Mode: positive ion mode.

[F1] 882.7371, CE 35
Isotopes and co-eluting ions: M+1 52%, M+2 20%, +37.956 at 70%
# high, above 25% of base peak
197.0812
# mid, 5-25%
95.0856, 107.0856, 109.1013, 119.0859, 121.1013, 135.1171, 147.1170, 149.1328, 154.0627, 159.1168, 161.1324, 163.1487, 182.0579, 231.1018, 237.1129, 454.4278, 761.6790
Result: C59H96NO4+; most likely C59H92O4 as [M+NH4]+. No structure assigned. This scan alone may not settle the call. Retention time: 706 s.
Possible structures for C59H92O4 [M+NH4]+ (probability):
  Ubiquinol, COc1c(O)c(C)c(CC=C(C)CCC=C(C)CCC=C(C)CCC=C(C)CCC=C(C)CCC=C(C)CCC=C(C)CCC=C(C)CCC=C(C)CCC=C(C)C)c(O)c1OC (0.37)
  something else (0.63)
Annotated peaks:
  761.6790 = C52H89O3+ (loss of C7H7NO)
  237.1129 = C13H17O4+
  231.1018 = C14H15O3+
  197.0812 = C10H13O4+
  163.1487 = C12H19+
  161.1324 = C12H17+
  159.1168 = C12H15+
  149.1328 = C11H17+
  147.1170 = C11H15+
  135.1171 = C10H15+
  121.1013 = C9H13+
  119.0859 = C9H11+
  109.1013 = C8H13+
  107.0856 = C8H11+
  95.0856 = C7H11+

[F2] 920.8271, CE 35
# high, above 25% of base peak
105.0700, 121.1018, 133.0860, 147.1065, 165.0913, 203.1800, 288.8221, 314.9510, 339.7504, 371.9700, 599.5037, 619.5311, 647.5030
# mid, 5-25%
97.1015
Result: Low-mass fragments fit 165.0913 C10H13O2+, 121.1018 C9H13+, 105.0700 C8H9+, 97.1015 C7H13+. The spectrum may be mixed. Retention time: 706 s.

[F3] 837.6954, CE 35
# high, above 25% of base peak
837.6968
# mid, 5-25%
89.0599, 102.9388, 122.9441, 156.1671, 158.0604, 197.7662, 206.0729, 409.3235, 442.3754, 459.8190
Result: Composition C52H94NaO6+; not identified further. This scan alone may not settle the call. The spectrum may be mixed. Retention time: 706 s.

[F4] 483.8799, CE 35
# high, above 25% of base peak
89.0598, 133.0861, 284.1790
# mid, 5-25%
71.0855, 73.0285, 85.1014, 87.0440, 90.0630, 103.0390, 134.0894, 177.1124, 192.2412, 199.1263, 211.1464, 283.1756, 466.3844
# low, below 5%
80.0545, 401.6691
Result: Low-mass fragments fit 103.0390 C4H7O3+, 89.0598 C4H9O2+, 87.0440 C4H7O2+, 85.1014 C6H13+, 73.0285 C3H5O2+, 71.0855 C5H11+. Commonly read as 89.0598 (polyethylene glycol unit), though other structures fit. The spectrum may be mixed. Retention time: 708 s.

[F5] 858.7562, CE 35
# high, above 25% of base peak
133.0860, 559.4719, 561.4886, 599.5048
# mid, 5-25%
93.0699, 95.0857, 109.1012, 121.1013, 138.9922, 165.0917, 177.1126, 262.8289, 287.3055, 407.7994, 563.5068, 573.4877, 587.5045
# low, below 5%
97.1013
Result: C54H100NO6+; most likely C54H96O6 as [M+NH4]+. No structure assigned. Likely class: Glycerolipids. This scan alone may not settle the call. The spectrum may be mixed. Retention time: 708 s.
Annotated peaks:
  599.5048 = C39H67O4+
  587.5045 = C38H67O4+
  573.4877 = C37H65O4+
  561.4886 = C36H65O4+
  559.4719 = C36H63O4+
  165.0917 = C10H13O2+
  121.1013 = C9H13+
  109.1012 = C8H13+
  97.1013 = C7H13+
  95.0857 = C7H11+
  93.0699 = C7H9+

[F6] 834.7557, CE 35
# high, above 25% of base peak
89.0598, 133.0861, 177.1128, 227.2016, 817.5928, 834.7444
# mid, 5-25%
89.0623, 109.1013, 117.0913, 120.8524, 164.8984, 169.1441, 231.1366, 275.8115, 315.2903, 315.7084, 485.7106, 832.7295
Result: C52H100NO6+; most likely C52H96O6 as [M+NH4]+. No structure assigned. This scan alone may not settle the call. The spectrum may be mixed. Retention time: 709 s.
Annotated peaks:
  315.2903 = C19H39O3+
  227.2016 = C14H27O2+
  117.0913 = C6H13O2+
  109.1013 = C8H13+

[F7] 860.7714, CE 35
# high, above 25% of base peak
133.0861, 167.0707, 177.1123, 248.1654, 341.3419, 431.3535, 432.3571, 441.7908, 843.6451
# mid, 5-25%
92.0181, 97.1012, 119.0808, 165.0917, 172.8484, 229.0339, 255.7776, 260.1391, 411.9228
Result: Composition C54H102NO6+; not identified further. This scan alone may not settle the call. The spectrum may be mixed. Retention time: 709 s.
Annotated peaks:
  431.3535 = C28H47O3+
  341.3419 = C22H45O2+
  248.1654 = C15H22NO2+
  167.0707 = C9H11O3+
  165.0917 = C10H13O2+
  97.1012 = C7H13+

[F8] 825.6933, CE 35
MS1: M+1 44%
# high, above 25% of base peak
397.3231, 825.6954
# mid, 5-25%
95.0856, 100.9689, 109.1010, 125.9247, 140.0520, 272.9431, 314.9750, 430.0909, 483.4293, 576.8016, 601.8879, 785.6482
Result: Tentative composition C51H94NaO6+. This scan alone may not settle the call. Retention time: 709 s.

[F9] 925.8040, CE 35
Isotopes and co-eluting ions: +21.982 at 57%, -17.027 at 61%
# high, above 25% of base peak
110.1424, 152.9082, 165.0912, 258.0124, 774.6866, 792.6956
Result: Tentative composition C59H106NO6+. The selected precursor is its M+1 isotope peak. Retention time: 710 s.

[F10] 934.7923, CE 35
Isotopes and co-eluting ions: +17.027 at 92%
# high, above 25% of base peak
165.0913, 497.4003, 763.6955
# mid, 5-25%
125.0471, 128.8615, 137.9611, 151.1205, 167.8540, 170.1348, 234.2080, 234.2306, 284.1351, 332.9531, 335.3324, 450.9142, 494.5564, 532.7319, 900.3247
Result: Tentative composition C60H104NO6+. This scan alone may not settle the call. Retention time: 711 s.

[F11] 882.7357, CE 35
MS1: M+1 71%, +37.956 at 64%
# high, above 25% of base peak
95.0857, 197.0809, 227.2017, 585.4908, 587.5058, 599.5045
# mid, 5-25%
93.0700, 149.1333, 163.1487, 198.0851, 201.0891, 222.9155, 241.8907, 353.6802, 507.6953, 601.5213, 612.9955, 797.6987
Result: Tentative composition C59H96NO4+. This scan alone may not settle the call. Retention time: 711 s.
Annotated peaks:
  601.5213 = C39H69O4+
  599.5045 = C39H67O4+
  587.5058 = C38H67O4+
  585.4908 = C41H63NO+•
  227.2017 = C14H27O2+
  197.0809 = C10H13O4+
  163.1487 = C12H19+
  149.1333 = C11H17+
  95.0857 = C7H11+
  93.0700 = C7H9+

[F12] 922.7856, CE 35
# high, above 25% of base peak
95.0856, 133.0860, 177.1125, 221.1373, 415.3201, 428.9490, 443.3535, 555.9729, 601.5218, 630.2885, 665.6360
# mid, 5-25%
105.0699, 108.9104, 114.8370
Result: Tentative composition C59H104NO6+. Retention time: 711 s.
Annotated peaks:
  443.3535 = C29H47O3+
  415.3201 = C27H43O3+
  105.0699 = C8H9+
  95.0856 = C7H11+

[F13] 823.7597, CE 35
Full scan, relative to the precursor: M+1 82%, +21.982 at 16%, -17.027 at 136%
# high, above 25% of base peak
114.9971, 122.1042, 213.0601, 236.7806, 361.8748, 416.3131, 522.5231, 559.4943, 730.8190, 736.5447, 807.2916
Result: Tentative composition C51H100NO6+. The selected precursor is its M+1 isotope peak. Retention time: 711 s.

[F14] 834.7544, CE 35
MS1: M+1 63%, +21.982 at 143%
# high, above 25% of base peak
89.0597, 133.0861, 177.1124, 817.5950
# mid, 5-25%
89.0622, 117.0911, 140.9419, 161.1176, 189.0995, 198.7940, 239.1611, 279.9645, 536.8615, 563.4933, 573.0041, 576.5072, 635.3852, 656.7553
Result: C52H100NO6+; most likely C52H96O6 as [M+NH4]+. No structure assigned. This scan alone may not settle the call. Retention time: 712 s.
Annotated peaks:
  563.4933 = C35H65NO4+•
  161.1176 = C8H17O3+
  117.0911 = C6H13O2+

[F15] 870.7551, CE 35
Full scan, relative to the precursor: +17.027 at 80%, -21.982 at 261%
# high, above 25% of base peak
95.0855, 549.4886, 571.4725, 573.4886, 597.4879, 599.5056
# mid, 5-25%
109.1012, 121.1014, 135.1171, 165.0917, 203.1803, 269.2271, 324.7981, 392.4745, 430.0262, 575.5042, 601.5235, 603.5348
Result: Low-mass fragments fit 165.0917 C10H13O2+, 135.1171 C10H15+, 121.1014 C9H13+, 109.1012 C8H13+, 95.0855 C7H11+. Retention time: 712 s.

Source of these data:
Organism or sample type: Homo sapiens
Instrument: Obitrap ID-X Tribrid
Time: 219 days post-mortem
Material: tibial bone
Clinical group: deceased body donor
Decomposition stage: Skeletonised
Method: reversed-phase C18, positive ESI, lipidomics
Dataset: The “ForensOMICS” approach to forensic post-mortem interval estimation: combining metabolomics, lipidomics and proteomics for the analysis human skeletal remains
